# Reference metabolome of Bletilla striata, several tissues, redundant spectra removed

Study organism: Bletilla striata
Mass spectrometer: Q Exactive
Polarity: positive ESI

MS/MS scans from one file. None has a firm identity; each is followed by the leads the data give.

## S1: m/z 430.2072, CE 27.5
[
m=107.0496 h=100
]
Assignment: Ion formula probably C20H32NO9+.
Fragment ions: 107.0496 C7H7O+

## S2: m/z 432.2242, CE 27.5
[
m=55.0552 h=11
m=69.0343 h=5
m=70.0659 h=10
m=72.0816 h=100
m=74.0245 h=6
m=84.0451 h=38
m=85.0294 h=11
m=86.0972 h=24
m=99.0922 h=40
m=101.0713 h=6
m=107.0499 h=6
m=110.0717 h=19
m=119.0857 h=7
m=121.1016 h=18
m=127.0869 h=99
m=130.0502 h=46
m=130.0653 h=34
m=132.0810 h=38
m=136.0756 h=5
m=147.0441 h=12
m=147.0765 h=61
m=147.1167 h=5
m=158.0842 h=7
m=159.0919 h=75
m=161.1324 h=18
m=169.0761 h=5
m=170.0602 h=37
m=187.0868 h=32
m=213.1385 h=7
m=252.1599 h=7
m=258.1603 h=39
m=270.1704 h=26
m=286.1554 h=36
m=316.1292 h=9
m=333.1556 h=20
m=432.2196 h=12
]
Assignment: Ion formula probably C21H30N5O5+.
Fragment ions: 55.0552 C4H7+ | 69.0343 C4H5O+ | 70.0659 C4H8N+ | 72.0816 C4H10N+ | 74.0245 C2H4NO2+ | 84.0451 C4H6NO+ | 85.0294 C4H5O2+ | 86.0972 C5H12N+ | 99.0922 C5H11N2+ | 101.0713 C4H9N2O+ | 107.0499 C7H7O+ | 110.0717 C5H8N3+ | 119.0857 C9H11+ | 121.1016 C9H13+ | 127.0869 C6H11N2O+ | 130.0502 C5H8NO3+ | 130.0653 C9H8N+ | 132.0810 C9H10N+ | 136.0756 C8H10NO+ | 147.0441 C9H7O2+ | 147.0765 C5H11N2O3+ | 147.1167 C11H15+ | 159.0919 C10H11N2+ | 161.1324 C12H17+ | 169.0761 C11H9N2+ | 170.0602 C11H8NO+ | 187.0868 C11H11N2O+ | 213.1385 C14H17N2+ | 252.1599 C14H22NO3+ | 258.1603 C15H20N3O+ | 270.1704 C14H24NO4+ | 286.1554 C16H20N3O2+

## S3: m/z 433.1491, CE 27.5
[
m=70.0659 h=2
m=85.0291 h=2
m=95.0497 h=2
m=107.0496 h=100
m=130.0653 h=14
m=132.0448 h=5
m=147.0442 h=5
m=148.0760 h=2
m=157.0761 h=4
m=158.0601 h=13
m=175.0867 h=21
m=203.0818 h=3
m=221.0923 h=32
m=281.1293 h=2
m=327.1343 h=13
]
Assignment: Low-mass fragments fit 158.0601 C10H8NO+, 130.0653 C9H8N+, 107.0496 C7H7O+.

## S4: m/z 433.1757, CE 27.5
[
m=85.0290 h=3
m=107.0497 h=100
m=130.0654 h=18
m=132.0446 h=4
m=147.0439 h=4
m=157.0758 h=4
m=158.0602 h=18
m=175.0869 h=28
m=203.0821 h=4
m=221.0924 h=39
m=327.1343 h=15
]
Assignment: C25H25N2O5+; most likely C25H24N2O5 as [M+H]+. No structure assigned.
Fragment ions: 107.0497 C7H7O+ | 130.0654 C9H8N+ | 132.0446 C8H6NO+ | 157.0758 C10H9N2+ | 158.0602 C10H8NO+ | 175.0869 C10H11N2O+ | 203.0821 C11H11N2O2+ | 221.0924 C11H13N2O3+ | 327.1343 C18H19N2O4+

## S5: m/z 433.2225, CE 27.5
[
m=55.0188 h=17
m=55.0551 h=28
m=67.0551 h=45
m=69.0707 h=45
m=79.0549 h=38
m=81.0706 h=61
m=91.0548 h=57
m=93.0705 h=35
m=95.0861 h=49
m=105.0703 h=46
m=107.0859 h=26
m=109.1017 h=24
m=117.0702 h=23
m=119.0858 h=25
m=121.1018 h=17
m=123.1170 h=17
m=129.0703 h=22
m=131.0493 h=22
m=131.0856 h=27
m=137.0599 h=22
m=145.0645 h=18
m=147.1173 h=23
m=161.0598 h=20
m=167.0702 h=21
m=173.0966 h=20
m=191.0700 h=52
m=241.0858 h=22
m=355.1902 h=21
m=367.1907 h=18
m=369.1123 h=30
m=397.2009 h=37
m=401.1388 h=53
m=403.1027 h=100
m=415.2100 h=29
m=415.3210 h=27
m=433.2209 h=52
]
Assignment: Composition C24H33O7+; not identified further.
Fragment ions: 55.0188 C3H3O+ | 55.0551 C4H7+ | 67.0551 C5H7+ | 69.0707 C5H9+ | 79.0549 C6H7+ | 81.0706 C6H9+ | 91.0548 C7H7+ | 93.0705 C7H9+ | 95.0861 C7H11+ | 105.0703 C8H9+ | 107.0859 C8H11+ | 109.1017 C8H13+ | 117.0702 C9H9+ | 119.0858 C9H11+ | 121.1018 C9H13+ | 123.1170 C9H15+ | 129.0703 C10H9+ | 131.0493 C9H7O+ | 131.0856 C10H11+ | 137.0599 C8H9O2+ | 145.0645 C10H9O+ | 147.1173 C11H15+ | 161.0598 C10H9O2+ | 167.0702 C9H11O3+ | 173.0966 C12H13O+ | 191.0700 C11H11O3+ | 241.0858 C15H13O3+ | 367.1907 C23H27O4+ (CH6O3 lost) | 397.2009 C24H29O5+ (2 H2O lost) | 433.2209 C24H33O7+ (precursor)

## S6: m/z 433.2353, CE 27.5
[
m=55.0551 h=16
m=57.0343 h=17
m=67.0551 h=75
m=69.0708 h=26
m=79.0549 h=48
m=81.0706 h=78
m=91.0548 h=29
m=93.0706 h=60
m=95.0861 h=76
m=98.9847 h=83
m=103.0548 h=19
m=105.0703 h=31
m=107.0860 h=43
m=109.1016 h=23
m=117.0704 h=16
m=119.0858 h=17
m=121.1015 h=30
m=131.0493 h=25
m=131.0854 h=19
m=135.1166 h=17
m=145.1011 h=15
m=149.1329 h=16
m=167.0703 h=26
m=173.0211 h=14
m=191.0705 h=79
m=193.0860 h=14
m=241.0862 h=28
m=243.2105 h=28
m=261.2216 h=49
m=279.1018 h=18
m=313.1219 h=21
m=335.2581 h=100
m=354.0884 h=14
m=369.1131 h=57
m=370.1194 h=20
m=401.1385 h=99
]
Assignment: C21H38O7P+; most likely C21H37O7P as [M+H]+. No structure assigned. Likely class: Glycerophospholipids.
Fragment ions: 55.0551 C4H7+ | 57.0343 C3H5O+ | 67.0551 C5H7+ | 69.0708 C5H9+ | 79.0549 C6H7+ | 81.0706 C6H9+ | 91.0548 C7H7+ | 93.0706 C7H9+ | 95.0861 C7H11+ | 98.9847 H4O4P+ | 103.0548 C8H7+ | 105.0703 C8H9+ | 107.0860 C8H11+ | 109.1016 C8H13+ | 117.0704 C9H9+ | 119.0858 C9H11+ | 121.1015 C9H13+ | 131.0493 C9H7O+ | 131.0854 C10H11+ | 135.1166 C10H15+ | 145.1011 C11H13+ | 149.1329 C11H17+ | 167.0703 C9H11O3+ | 173.0211 C3H10O6P+ | 191.0705 C11H11O3+ | 193.0860 C11H13O3+ | 243.2105 C18H27+ | 261.2216 C18H29O+ | 335.2581 C21H35O3+ (H3PO4 lost)

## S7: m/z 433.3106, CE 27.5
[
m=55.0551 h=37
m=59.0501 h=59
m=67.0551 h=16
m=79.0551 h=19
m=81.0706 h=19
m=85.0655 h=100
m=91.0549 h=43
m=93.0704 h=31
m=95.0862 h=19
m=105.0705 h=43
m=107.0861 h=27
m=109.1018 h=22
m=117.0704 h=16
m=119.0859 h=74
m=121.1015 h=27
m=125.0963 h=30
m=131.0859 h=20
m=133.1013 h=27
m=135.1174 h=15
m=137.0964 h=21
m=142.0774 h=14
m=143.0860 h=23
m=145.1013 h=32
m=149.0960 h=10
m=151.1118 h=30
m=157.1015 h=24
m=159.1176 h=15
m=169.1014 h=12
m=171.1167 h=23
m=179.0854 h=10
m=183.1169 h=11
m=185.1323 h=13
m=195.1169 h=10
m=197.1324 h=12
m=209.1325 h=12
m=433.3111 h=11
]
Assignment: Ion formula probably C30H41O2+. Likely class: Prenol lipids.
Fragment ions: 55.0551 C4H7+ | 59.0501 C3H7O+ | 67.0551 C5H7+ | 79.0551 C6H7+ | 81.0706 C6H9+ | 85.0655 C5H9O+ | 91.0549 C7H7+ | 93.0704 C7H9+ | 95.0862 C7H11+ | 105.0705 C8H9+ | 107.0861 C8H11+ | 109.1018 C8H13+ | 117.0704 C9H9+ | 119.0859 C9H11+ | 121.1015 C9H13+ | 125.0963 C8H13O+ | 131.0859 C10H11+ | 133.1013 C10H13+ | 135.1174 C10H15+ | 137.0964 C9H13O+ | 142.0774 C11H10+• | 143.0860 C11H11+ | 145.1013 C11H13+ | 149.0960 C10H13O+ | 151.1118 C10H15O+ | 157.1015 C12H13+ | 159.1176 C12H15+ | 169.1014 C13H13+ | 171.1167 C13H15+ | 179.0854 C14H11+ | 183.1169 C14H15+ | 185.1323 C14H17+ | 195.1169 C15H15+ | 197.1324 C15H17+ | 209.1325 C16H17+ | 433.3111 C30H41O2+ (precursor)
Ranked candidates for C30H42O3 [M+H-H2O]+: CC(C=CC=C(C)C=CC1=C(C)CC(O)CC1(C)C)=CC=CC=C(C)C=CC(=O)C(C)(C)O: 0.06 | CC(C=CC=C(C)C=CC12OC1(C)CC(O)CC2(C)C)=CC=CC=C(C)C=CC=C(C)CO (in silico): 0.05 | none of these: 0.89

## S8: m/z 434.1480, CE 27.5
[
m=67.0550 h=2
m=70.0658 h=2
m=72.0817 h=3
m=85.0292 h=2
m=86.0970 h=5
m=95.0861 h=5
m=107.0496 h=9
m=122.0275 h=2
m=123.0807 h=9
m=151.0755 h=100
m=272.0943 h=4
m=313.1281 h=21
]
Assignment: Low-mass fragments fit 123.0807 C8H11O+, 107.0496 C7H7O+.
